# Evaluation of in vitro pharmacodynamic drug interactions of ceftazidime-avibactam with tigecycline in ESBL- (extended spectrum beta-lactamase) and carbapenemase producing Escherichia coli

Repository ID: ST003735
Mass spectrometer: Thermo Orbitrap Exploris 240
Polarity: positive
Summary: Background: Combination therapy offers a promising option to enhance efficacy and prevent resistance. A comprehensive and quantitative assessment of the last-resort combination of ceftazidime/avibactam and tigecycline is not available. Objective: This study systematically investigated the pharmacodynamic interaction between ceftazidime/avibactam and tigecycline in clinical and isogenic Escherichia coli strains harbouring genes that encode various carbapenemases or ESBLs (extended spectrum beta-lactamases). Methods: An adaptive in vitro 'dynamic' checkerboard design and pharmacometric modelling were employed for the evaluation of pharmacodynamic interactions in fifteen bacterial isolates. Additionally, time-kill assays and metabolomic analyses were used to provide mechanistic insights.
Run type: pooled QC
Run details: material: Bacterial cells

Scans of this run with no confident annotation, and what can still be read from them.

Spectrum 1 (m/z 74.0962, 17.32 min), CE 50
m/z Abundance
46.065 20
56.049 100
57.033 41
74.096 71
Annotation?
Ion C4H12N+, likely [M+H]+ of C4H11N; structure open. The spectrum may be mixed.

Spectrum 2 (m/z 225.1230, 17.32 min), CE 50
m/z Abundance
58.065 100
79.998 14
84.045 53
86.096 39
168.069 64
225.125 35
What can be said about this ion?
Ion formula C11H17N2O3+; adduct and structure open. A better scan would help confirm this. Estimated probability 0.97. The spectrum may be mixed.
Peaks: m/z 58.065 C3H8N+; m/z 84.045 C4H6NO+; m/z 86.096 C5H12N+; m/z 225.125 precursor

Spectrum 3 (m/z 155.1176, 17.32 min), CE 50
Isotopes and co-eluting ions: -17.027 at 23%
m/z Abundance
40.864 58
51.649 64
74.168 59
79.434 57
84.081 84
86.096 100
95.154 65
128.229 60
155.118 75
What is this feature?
Ion formula C8H15N2O+; adduct and structure open. Much of the strong signal is not assigned to this ion.

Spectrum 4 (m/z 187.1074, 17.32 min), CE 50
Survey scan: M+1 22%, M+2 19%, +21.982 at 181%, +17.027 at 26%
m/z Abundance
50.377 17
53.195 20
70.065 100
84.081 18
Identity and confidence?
Ion C8H15N2O3+, likely [M+H]+ of C8H14N2O3; structure open. Likely class: Carboxylic acids and derivatives. Estimated probability 0.85.
Peaks: m/z 70.065 C4H8N+; m/z 84.081 C5H10N+
Structure candidates for C8H14N2O3 [M+H]+, most likely first: Alanyl-proline, CC(N)C(=O)N1CCCC1C(=O)O, p=0.23; H-pro-ala-oh, CC(NC(=O)C1CCCN1)C(=O)O, p=0.03; something else, p=0.74

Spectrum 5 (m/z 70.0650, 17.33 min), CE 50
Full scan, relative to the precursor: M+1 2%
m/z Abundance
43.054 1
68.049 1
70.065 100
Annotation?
Ion formula C4H8N+; adduct and structure open. May be an in-source fragment. Estimated probability 0.99.
Peaks: m/z 43.054 C3H7+; m/z 70.065 precursor

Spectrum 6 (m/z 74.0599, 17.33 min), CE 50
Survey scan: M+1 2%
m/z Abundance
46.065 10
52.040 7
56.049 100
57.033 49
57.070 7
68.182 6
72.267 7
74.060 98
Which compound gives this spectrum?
Ion C3H8NO+, likely [M+H]+ of C3H7NO; structure open. Estimated probability 0.89.
Peaks: m/z 46.065 C2H8N+; m/z 56.049 C3H6N+; m/z 57.033 C3H5O+; m/z 74.060 precursor
Structure candidates for C3H7NO [M+H]+, most likely first: Aminoacetone, CC(=O)CN, p=0.39; Propanamide, CCC(N)=O, p=0.09; 2-aminoprop-2-en-1-ol, C=C(N)CO, p=0.03; something else, p=0.49

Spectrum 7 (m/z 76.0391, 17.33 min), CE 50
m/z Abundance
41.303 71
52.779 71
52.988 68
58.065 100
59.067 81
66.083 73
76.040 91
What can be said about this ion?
Tentative composition C2H6NO2+. Much of the strong signal is not assigned to this ion.

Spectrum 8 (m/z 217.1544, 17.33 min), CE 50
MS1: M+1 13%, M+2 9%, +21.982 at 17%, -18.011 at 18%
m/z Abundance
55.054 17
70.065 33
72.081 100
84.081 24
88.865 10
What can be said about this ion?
Ion C10H21N2O3+, likely [M+H]+ of C10H20N2O3; structure open. Estimated probability 0.87.
Peaks: m/z 55.054 C4H7+; m/z 70.065 C4H8N+; m/z 72.081 C4H10N+; m/z 84.081 C5H10N+
Structure candidates for C10H20N2O3 [M+H]+, most likely first: Valylvaline, CC(C)C(N)C(=O)NC(C(=O)O)C(C)C, p=0.13; something else, p=0.87

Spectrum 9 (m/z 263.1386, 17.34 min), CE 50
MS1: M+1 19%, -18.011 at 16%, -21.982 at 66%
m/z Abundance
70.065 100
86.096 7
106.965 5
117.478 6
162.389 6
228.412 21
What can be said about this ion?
Tentative composition C14H19N2O3+. Estimated probability 0.52.
Peaks: m/z 70.065 C4H8N+; m/z 86.096 C5H12N+
Structure candidates for C14H18N2O3 [M+H]+, most likely first: Prolylyphenylalanine, O=C(O)C(Cc1ccccc1)NC(=O)C1CCCN1, p=0.29; something else, p=0.71

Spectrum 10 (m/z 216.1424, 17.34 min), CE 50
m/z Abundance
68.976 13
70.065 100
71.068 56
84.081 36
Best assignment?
Ion formula C10H19N2O3+; adduct and structure open. Likely class: Carboxylic acids and derivatives. What was isolated is the M+1 isotope of that ion. Estimated probability 0.94. The spectrum may be mixed.

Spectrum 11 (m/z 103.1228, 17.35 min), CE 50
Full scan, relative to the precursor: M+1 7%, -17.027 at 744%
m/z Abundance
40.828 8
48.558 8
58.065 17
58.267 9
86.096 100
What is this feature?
[M+H]+ of C5H14N2, probably Cadaverine, NCCCCCN. Estimated probability 0.75.
Peaks: m/z 58.065 C3H8N+; m/z 86.096 C5H12N+
Structure candidates for C5H14N2 [M+H]+, most likely first: Cadaverine, NCCCCCN, p=0.75; something else, p=0.25

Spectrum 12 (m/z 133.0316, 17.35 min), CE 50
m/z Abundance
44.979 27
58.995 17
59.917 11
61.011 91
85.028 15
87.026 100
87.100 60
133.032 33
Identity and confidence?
Ion C5H9O2S+, likely [M+H]+ of C5H8O2S; structure open. Estimated probability 0.72. The spectrum may be mixed.
Peaks: m/z 44.979 CHS+; m/z 58.995 C2H3S+; m/z 61.011 C2H5S+; m/z 85.028 C4H5O2+; m/z 87.026 C4H7S+; m/z 133.032 precursor
Structure candidates for C5H8O2S [M+H]+, most likely first: 3-methylsulfanyloxolan-2-one, CSC1CCOC1=O, p=0.19; something else, p=0.81

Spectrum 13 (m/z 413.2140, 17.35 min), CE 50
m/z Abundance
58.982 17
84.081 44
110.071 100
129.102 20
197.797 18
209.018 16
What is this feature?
[M+H]+ of C17H28N6O6; a weak lead is NCCCCC(NC(=O)C(N)Cc1cnc[nH]1)C(=O)NC(CCC(=O)O)C(=O)O or something close to it. Likely class: Polypeptides. Estimated probability 0.57.
Peaks: m/z 84.081 C5H10N+; m/z 110.071 C5H8N3+; m/z 129.102 C6H13N2O+
Structure candidates for C17H28N6O6 [M+H]+, most likely first: NCCCCC(NC(=O)C(N)Cc1cnc[nH]1)C(=O)NC(CCC(=O)O)C(=O)O, p=0.57; something else, p=0.43

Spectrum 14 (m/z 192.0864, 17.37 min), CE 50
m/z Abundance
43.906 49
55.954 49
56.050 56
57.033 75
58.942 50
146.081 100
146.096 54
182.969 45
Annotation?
Ion formula C7H14NO5+; adduct and structure open. A better scan would help confirm this. Much of the strong signal is not assigned to this ion.

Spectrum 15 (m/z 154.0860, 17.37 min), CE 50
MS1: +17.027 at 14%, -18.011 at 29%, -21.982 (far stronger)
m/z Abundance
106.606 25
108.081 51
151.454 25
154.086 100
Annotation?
Ion formula C8H12NO2+; adduct and structure open. A better scan would help confirm this. Estimated probability 0.97.
Peaks: m/z 108.081 C7H10N+; m/z 154.086 precursor
